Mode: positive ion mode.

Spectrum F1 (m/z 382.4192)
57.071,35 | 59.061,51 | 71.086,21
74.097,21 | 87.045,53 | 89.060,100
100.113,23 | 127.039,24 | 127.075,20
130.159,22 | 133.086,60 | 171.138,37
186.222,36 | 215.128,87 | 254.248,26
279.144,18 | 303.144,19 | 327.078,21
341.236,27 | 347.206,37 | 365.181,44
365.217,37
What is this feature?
Small ions: 100.113 C6H14N+, 89.060 C4H9O2+, 87.045 C4H7O2+, 74.097 C4H12N+, 71.086 C5H11+. Formula: undetermined. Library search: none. Collision energy 25.

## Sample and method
Organism: Mus musculus
Instrument: Thermo Q Exactive Plus Orbitrap
Study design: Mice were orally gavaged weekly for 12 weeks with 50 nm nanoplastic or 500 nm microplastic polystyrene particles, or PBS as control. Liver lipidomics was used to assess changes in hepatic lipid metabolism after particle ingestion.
This injection: dose: 100 mg/kg body weight weekly; time: 12 weeks; material: liver; treatment: 50 nm polystyrene nanoplastic; chromatography: None (Direct infusion)
Project: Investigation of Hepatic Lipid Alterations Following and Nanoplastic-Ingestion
